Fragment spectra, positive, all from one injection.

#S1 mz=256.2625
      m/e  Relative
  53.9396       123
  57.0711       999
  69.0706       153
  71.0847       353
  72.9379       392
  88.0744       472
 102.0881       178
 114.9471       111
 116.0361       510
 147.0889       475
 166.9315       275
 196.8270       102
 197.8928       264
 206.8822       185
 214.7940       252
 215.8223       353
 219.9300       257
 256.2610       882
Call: C16H34NO+; most likely C16H33NO as [M+H]+. No structure assigned. Some main peaks are unassigned, so the spectrum may be mixed.

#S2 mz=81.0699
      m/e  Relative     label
  41.0393       353 C3H5+ loss of C3H4
  53.0390       999 C4H5+ loss of C2H4
  62.9615       466
  62.9811       581
  81.0689       269 C6H9+ precursor
Call: Best ion formula, uncertain: C6H9+. (p = 0.72).

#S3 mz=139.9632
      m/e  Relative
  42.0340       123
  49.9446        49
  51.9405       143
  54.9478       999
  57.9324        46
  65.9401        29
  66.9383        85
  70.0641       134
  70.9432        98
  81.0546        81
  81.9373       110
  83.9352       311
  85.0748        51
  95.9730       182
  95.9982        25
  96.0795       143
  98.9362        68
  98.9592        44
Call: Reads as inorganic or metal-containing ion. (p = 0.80).

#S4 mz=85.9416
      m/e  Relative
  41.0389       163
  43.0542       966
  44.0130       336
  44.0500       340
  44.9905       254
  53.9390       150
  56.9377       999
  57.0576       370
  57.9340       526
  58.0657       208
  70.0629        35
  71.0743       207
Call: Formula: undetermined. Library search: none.

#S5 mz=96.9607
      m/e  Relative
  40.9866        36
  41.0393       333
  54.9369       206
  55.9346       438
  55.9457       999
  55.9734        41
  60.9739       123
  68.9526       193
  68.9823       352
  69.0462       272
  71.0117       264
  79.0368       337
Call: Reads as inorganic or metal-containing ion. This scan alone may not settle the call. (p = 0.73).

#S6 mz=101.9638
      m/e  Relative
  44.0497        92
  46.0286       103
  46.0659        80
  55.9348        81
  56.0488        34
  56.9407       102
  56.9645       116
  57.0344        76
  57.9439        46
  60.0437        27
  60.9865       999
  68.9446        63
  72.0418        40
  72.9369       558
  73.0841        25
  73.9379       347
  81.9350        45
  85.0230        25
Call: Reads as inorganic or metal-containing ion. (p = 0.80).

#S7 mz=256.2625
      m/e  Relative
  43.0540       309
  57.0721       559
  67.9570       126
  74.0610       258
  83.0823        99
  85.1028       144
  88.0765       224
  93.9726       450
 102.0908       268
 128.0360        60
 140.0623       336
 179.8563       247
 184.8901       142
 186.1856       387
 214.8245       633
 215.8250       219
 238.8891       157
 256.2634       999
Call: C16H34NO+; most likely C16H33NO as [M+H]+. No structure assigned.

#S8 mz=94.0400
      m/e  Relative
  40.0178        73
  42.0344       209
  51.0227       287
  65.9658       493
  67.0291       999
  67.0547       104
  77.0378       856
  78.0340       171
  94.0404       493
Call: C4H4N3+; most likely C4H3N3 as [M+H]+. No structure assigned.

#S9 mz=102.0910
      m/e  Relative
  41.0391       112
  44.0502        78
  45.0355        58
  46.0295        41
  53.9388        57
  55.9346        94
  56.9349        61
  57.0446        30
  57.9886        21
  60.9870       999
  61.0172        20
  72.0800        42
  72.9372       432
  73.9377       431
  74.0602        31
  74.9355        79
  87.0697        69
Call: Low-mass fragments fit 44.0502 C2H6N+, 41.0391 C3H5+. Formula: undetermined. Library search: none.

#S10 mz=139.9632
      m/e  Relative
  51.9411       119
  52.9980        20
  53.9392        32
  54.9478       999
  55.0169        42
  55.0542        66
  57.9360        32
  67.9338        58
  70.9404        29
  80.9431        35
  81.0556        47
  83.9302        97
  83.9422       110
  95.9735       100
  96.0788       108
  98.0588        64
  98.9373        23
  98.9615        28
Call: Reads as inorganic or metal-containing ion. (p = 0.80).

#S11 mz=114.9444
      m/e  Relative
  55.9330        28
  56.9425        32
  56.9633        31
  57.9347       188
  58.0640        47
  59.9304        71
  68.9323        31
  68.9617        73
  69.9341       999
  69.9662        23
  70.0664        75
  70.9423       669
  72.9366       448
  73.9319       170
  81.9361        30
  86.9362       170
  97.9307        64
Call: Reads as inorganic or metal-containing ion. (p = 0.80).

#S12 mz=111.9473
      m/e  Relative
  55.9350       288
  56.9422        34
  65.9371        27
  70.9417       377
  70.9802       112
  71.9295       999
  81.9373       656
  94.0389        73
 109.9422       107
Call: Reads as inorganic or metal-containing ion. (p = 0.80).

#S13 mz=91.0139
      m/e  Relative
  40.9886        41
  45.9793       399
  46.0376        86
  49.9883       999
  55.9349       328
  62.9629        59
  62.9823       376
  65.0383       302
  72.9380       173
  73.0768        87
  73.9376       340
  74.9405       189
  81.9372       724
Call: Reads as inorganic or metal-containing ion. (p = 0.80).

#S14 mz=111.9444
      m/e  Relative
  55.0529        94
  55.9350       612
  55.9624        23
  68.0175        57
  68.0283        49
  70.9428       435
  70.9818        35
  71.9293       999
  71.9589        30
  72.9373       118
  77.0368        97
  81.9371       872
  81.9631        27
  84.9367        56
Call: Reads as inorganic or metal-containing ion. (p = 0.80).

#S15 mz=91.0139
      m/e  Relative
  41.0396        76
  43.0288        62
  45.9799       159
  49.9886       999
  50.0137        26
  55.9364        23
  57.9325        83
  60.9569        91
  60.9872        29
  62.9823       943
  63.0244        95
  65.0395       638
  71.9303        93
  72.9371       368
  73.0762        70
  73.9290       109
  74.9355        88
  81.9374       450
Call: Reads as inorganic or metal-containing ion. (p = 0.80).

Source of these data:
Organism or sample type: Homo sapiens
Acquired on: 6545 Q-TOF LC/MS
Title: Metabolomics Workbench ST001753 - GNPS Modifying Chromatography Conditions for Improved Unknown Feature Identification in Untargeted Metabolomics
